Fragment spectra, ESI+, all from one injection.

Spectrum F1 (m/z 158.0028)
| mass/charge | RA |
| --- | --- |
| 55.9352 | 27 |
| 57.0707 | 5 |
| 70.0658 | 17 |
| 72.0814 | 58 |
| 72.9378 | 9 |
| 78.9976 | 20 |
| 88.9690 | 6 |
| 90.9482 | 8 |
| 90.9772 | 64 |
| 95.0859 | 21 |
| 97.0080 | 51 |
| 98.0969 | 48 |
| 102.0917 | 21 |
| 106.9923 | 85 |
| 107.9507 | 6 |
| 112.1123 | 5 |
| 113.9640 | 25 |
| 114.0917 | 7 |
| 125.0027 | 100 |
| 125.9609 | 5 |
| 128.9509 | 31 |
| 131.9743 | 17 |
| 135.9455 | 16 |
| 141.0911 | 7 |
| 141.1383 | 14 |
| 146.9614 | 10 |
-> No confident formula. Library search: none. RT 273 s.

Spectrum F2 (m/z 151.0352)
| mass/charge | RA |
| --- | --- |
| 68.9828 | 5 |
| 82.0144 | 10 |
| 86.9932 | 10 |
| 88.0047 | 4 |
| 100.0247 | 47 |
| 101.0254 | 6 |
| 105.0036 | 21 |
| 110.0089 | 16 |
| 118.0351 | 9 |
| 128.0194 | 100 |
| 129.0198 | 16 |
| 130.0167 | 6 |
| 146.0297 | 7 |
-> Reads as magnesium adduct ion (MgC5H7N2O2+). Confidence 0.79. RT 275 s.

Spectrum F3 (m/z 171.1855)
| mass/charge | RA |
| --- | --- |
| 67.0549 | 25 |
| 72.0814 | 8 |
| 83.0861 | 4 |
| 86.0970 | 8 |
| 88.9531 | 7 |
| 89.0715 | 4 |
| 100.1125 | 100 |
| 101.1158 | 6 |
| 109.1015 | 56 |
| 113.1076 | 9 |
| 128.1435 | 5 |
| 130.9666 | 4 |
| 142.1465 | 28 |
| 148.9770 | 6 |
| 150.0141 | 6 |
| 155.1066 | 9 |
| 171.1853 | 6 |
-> Ion C10H23N2+, likely [M+H]+ of C10H22N2; structure open. Confidence 0.85. RT 265 s.
Peaks:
67.0549 C5H7+
72.0814 C4H10N+ loss of C6H13N
83.0861 C6H11+ loss of C4H12N2
86.0970 C5H12N+ loss of C5H11N
100.1125 C6H14N+ loss of C4H9N
113.1076 C6H13N2+ loss of C4H10
128.1435 C8H18N+ loss of C2H5N
171.1853 precursor

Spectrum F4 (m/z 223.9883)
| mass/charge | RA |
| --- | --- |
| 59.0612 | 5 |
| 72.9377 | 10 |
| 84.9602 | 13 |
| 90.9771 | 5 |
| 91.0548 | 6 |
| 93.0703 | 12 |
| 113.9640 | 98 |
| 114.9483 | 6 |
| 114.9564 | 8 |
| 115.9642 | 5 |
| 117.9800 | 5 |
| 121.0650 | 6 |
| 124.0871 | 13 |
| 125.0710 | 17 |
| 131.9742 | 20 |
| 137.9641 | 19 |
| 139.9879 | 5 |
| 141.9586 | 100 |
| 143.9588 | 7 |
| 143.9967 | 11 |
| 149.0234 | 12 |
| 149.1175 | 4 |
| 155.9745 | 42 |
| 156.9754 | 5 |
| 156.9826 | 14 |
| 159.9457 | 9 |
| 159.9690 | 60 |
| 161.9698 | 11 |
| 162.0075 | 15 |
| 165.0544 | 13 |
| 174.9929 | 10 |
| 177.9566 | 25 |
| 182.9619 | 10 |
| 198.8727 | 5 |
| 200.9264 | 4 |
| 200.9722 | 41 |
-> Likely inorganic or metal-containing ion. Confidence 0.80. RT 274 s.

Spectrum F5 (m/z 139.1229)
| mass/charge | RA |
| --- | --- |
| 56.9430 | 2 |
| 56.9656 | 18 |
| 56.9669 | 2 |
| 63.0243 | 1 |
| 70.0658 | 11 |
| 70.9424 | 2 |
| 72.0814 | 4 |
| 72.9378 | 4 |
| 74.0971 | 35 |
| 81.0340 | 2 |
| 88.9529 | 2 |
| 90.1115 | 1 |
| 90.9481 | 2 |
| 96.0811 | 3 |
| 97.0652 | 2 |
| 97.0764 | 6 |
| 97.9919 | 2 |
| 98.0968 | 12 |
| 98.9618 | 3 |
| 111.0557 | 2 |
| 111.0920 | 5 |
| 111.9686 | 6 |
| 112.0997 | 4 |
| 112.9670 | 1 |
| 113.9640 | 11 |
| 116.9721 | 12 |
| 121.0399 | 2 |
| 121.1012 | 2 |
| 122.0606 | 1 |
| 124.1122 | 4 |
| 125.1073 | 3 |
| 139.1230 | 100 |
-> Tentative composition C8H15N2+. This spectrum alone may not be enough to confirm it. Confidence 0.73. RT 274 s.
Peaks:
70.0658 C4H8N+ loss of C4H7N
72.0814 C4H10N+ loss of C4H5N
74.0971 C4H12N+ loss of C4H3N
96.0811 C6H10N+ loss of C2H5N
97.0764 C5H9N2+ loss of C3H6
98.0968 C6H12N+ loss of C2H3N
111.0920 C6H11N2+ loss of C2H4
125.1073 C7H13N2+ loss of CH2
139.1230 precursor

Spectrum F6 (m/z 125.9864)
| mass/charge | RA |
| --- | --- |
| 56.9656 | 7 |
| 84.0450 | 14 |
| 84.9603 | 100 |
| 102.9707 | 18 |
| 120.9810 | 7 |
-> Reads as calcium adduct ion (CaC3H4NO2+). Confidence 0.65. RT 267 s.

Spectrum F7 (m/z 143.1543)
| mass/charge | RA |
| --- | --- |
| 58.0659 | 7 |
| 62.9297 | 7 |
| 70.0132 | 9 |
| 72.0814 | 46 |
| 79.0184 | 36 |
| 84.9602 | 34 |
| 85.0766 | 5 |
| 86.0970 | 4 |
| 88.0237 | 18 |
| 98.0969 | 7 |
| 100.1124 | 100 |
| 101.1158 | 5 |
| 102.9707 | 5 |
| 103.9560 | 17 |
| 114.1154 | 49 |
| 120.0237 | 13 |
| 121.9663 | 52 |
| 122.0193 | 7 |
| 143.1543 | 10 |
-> Ion C8H19N2+, likely [M+H]+ of C8H18N2; structure open. Confidence 0.81. RT 271 s.
Peaks:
58.0659 C3H8N+ loss of C5H11N
72.0814 C4H10N+ loss of C4H9N
85.0766 C4H9N2+ loss of C4H10
86.0970 C5H12N+ loss of C3H7N
98.0969 C6H12N+ loss of C2H7N
100.1124 C6H14N+ loss of C2H5N
143.1543 precursor

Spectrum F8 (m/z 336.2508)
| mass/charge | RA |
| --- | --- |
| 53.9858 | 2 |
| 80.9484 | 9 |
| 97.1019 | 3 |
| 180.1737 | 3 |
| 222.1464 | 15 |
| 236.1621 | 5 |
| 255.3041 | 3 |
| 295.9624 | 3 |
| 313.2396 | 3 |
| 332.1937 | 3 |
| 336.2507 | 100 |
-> Tentatively the lipid Cer 18:1;O2 (C18H35NO3, [M+Na]+). RT 272 s.

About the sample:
Acquired on: Q Exactive
Study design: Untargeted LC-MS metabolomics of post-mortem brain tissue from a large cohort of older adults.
Run type: blank
Title: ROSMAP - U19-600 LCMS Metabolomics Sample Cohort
